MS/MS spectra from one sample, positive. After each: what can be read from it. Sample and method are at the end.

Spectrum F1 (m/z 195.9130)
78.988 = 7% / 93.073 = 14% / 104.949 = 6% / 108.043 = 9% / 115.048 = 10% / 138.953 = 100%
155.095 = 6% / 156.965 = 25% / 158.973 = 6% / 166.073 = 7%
Likely inorganic or metal-containing ion. A better scan would help confirm this. It comes off at 3.8 min.

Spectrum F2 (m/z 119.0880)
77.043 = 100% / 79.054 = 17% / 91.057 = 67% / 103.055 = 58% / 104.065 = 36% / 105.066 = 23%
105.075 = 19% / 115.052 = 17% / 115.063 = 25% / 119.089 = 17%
Losses from the precursor: C2H4 to 91.057. By mass alone: 103.055 C8H7+. It comes off at 3.3 min.

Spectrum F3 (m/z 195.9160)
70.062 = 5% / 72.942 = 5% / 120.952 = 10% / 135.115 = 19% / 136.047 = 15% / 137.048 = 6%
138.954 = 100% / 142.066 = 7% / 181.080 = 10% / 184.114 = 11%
Likely inorganic or metal-containing ion. A better scan would help confirm this. It comes off at 4.3 min.

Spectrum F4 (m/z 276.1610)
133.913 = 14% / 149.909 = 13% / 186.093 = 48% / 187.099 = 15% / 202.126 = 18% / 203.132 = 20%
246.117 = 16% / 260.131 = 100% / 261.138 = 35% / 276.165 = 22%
Best ion formula, uncertain: C16H22NO3+. A better scan would help confirm this. Much of the strong signal is not assigned to this ion. It comes off at 4.9 min.

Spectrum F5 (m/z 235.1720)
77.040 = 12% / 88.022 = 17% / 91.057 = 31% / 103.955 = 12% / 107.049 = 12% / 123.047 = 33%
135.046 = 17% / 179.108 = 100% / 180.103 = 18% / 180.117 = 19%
Best ion formula, uncertain: C15H23O2+. Much of the strong signal is not assigned to this ion. It comes off at 5.6 min.

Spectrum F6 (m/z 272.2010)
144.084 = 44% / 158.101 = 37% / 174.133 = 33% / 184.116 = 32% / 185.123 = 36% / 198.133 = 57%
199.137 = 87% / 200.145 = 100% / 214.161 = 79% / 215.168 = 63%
Unknown. It comes off at 4.2 min.

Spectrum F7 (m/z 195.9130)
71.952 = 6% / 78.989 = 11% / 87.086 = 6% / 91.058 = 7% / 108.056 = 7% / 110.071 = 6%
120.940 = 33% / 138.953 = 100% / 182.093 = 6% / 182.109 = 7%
Likely inorganic or metal-containing ion. A better scan would help confirm this. It comes off at 4.2 min.

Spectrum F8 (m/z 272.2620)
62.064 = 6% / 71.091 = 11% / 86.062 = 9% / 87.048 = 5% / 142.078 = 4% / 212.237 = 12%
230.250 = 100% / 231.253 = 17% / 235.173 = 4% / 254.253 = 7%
Best ion formula, uncertain: C16H34NO2+. A better scan would help confirm this. It comes off at 5.6 min.
Peak formulas, by exact mass: m/z 86.062 C4H8NO+ | m/z 230.250 C14H32NO+ (C2H2O lost)

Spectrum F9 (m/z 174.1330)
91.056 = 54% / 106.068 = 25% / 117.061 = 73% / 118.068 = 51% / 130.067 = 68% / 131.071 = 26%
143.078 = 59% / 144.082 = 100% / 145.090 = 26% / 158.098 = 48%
No confident match or formula. It comes off at 5.7 min.

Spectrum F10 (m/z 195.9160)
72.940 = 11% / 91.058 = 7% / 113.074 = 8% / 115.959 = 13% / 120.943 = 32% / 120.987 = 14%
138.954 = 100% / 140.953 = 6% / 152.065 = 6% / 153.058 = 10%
Likely inorganic or metal-containing ion. It comes off at 4.8 min.

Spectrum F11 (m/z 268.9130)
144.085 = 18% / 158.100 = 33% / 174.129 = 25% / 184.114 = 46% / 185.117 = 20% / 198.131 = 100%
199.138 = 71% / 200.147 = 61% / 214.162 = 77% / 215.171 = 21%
No annotation. It comes off at 4.2 min.

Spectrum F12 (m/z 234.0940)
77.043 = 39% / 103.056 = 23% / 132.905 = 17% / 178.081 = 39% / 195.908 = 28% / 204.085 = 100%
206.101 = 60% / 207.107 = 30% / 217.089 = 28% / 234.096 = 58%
Unknown. It comes off at 5.0 min.

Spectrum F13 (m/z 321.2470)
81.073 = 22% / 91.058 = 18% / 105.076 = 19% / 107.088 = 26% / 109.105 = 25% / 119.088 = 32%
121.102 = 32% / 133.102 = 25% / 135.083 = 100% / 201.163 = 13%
By mass alone: 121.102 C9H13+. It comes off at 4.6 min.

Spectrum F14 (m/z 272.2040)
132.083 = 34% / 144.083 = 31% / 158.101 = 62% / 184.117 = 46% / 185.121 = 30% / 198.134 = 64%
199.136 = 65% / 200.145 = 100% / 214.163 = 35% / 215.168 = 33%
By mass alone: 144.083 C10H10N+. It comes off at 4.3 min.

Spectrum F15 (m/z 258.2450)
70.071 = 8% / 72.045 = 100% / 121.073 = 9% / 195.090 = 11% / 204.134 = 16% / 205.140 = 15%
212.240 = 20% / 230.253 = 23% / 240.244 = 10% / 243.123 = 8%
C15H32NO2+; most likely C15H31NO2 as [M+H]+. No structure assigned. It comes off at 5.4 min.
Peak formulas, by exact mass: m/z 72.045 C3H6NO+ | m/z 212.240 C14H30N+ (CH2O2 lost)

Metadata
MS platform: Xevo G2 Q-Tof
Preparation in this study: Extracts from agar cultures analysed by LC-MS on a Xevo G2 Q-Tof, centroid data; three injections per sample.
Sample: medium: LB; run type: medium control
Dataset: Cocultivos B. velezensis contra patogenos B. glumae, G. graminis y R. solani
